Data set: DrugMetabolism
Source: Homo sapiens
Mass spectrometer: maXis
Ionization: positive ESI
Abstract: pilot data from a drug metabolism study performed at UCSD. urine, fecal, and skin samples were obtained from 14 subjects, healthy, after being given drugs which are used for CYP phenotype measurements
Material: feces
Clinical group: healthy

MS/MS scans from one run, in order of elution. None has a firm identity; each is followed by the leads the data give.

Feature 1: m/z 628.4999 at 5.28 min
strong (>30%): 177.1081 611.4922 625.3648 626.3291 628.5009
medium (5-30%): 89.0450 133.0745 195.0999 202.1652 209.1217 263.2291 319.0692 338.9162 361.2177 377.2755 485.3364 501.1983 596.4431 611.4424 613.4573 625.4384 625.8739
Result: Tentative composition C32H70NO10+. This scan alone may not settle the call. Much of the strong signal is not assigned to this ion.

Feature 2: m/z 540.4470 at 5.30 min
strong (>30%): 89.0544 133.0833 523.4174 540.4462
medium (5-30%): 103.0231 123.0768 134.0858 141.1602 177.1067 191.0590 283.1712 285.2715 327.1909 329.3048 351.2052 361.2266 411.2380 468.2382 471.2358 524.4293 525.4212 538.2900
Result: Tentative composition C28H62NO8+. This scan alone may not settle the call.

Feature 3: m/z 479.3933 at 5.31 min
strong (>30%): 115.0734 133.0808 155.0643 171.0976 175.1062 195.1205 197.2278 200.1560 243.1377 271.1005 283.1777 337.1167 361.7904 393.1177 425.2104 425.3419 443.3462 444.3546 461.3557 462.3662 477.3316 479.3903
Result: Tentative composition C26H55O7+. This scan alone may not settle the call. Much of the strong signal is not assigned to this ion.

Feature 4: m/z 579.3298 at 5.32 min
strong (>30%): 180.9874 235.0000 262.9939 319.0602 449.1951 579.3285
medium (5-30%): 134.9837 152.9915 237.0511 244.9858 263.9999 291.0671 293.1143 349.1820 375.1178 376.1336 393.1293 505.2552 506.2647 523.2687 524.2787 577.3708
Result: Tentative composition C28H52O10P+. Confidence 0.67.
Peak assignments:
- 579.3285 = C28H52O10P+ (precursor)
- 523.2687 = C24H44O10P+ loss of C4H8
- 505.2552 = C24H42O9P+ loss of C4H10O
- 449.1951 = C20H34O9P+
- 393.1293 = C16H26O9P+
- 244.9858 = C8H6O7P+
- 180.9874 = C4H6O6P+
- 134.9837 = C3H4O4P+

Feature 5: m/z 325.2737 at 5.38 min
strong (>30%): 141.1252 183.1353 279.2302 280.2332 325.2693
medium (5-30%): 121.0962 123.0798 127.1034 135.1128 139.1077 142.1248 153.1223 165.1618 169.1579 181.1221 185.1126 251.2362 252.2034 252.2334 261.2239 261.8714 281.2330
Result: Likely formula C20H36O3 ([M+H]+, ion C20H37O3+). Confidence 0.86.
Peak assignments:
- 325.2693 = C20H37O3+ (precursor)
- 279.2302 = C18H31O2+ loss of C2H6O
- 251.2362 = C17H31O+ loss of C3H6O2
- 183.1353 = C11H19O2+
- 181.1221 = C11H17O2+
- 169.1579 = C11H21O+
- 165.1618 = C12H21+
- 141.1252 = C9H17O+
- 123.0798 = C8H11O+

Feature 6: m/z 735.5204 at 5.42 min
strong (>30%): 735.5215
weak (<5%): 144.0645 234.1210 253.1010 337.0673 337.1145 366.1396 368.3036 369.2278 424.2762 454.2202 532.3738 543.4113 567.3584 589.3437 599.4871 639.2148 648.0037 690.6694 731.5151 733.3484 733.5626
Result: Tentative composition C37H76NaO12+. This ion alone may not settle the call.

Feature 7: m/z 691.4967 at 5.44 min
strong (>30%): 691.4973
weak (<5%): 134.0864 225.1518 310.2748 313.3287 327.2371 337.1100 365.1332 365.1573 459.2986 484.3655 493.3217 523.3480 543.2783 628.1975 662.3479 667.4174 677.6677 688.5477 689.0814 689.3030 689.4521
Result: Tentative composition C35H72NaO11+. This ion alone may not settle the call.

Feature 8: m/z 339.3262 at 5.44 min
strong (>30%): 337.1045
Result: The ion is C22H43O2+. This scan alone may not settle the call. Much of the strong signal is not assigned to this ion.

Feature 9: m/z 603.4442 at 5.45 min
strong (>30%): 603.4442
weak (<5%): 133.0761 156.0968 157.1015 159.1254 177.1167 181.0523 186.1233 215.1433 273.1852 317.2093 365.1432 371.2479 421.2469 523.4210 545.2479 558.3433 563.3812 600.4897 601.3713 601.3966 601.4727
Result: The ion is C31H64NaO9+. This ion alone may not settle the call.

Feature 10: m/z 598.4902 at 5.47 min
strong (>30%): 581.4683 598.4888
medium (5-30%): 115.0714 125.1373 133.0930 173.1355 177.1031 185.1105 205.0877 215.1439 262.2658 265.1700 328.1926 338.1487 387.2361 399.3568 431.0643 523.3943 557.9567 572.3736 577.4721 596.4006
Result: Tentative composition C31H68NO9+. This scan alone may not settle the call.

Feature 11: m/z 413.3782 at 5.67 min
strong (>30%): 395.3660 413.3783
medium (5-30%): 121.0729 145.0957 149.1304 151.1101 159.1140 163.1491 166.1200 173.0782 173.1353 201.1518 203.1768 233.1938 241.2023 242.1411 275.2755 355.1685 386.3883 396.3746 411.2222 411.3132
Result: The ion is C29H49O+.

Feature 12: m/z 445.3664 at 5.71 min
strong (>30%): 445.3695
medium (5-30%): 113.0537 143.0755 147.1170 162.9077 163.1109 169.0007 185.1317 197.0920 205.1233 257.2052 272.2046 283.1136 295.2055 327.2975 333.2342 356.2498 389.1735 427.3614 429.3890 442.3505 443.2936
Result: Tentative composition C29H49O3+. This scan alone may not settle the call.

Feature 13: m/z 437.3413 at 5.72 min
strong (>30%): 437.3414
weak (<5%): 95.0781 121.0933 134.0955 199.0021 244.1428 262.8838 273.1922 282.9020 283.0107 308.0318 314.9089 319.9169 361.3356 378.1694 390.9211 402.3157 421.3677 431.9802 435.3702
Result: Tentative composition C30H45O2+. This scan alone may not settle the call.

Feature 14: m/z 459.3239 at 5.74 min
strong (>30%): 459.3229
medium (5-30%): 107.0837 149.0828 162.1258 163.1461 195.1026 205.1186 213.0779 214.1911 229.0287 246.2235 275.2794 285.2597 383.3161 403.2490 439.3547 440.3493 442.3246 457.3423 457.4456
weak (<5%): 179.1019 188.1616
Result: Tentative composition C30H44NaO2+. This ion alone may not settle the call.

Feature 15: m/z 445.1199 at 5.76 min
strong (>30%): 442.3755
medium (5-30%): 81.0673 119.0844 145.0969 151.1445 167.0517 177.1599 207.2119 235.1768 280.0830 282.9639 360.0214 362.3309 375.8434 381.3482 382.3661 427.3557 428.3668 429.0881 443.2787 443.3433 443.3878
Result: Likely siloxane background ion. This scan alone may not settle the call. Confidence 0.93.

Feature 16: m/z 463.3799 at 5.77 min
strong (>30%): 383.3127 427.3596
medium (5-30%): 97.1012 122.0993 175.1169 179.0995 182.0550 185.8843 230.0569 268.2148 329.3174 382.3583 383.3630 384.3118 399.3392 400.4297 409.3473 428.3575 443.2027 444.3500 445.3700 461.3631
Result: Tentative composition C29H51O4+. This scan alone may not settle the call. Confidence 0.85.
Peak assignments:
- 445.3700 = C29H49O3+ loss of H2O
- 427.3596 = C29H47O2+ loss of 2 H2O
- 409.3473 = C29H45O+ loss of 3 H2O
- 383.3630 = C28H47+ loss of CH4O4
- 383.3127 = C23H43O4+ loss of C6H8
- 329.3174 = C24H41+
- 97.1012 = C7H13+

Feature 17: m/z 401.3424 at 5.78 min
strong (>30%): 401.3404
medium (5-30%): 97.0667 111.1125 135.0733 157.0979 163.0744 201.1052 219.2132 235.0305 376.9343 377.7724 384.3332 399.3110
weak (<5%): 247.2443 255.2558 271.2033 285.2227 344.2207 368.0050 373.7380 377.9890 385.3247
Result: Tentative composition C27H45O2+. This scan alone may not settle the call.

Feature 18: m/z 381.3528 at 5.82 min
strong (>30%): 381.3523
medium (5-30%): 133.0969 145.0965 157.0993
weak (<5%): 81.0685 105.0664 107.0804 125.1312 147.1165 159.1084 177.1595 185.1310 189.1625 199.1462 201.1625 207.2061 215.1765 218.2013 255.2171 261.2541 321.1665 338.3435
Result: Tentative composition C28H45+. This scan alone may not settle the call.

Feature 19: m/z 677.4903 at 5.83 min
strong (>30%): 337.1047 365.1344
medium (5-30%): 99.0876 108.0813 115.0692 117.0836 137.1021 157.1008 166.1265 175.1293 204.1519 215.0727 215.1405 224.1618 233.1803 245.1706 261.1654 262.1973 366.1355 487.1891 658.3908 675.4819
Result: Fragments with one fitting formula: 157.1008 C12H13+, 108.0813 C7H10N+. Formula: undetermined. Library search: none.

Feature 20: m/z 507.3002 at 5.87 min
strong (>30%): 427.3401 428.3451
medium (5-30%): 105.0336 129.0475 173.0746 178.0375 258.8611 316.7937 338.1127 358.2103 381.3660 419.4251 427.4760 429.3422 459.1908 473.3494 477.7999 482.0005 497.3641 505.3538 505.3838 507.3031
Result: Tentative composition C23H48NaO8S+. This scan alone may not settle the call. Confidence 0.68.
Structure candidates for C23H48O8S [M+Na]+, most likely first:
- CCCCCCCCCCCCCCCOCCOCCOCCOCCOS(=O)(=O)O (0.42)
- other (0.58)
Peak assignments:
- 427.3401 = C23H48NaO5+ loss of SO3
- 105.0336 = C7H5O+

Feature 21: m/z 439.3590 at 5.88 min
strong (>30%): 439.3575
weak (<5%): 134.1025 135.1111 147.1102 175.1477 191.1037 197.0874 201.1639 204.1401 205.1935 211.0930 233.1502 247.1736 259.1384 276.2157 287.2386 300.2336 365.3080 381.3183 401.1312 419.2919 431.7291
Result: Tentative composition C30H47O2+. This scan alone may not settle the call.

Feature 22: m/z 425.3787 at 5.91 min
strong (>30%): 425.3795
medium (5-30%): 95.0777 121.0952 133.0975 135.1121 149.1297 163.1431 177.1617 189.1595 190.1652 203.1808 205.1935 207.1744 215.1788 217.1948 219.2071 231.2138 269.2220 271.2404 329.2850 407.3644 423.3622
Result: The ion is C30H49O+.
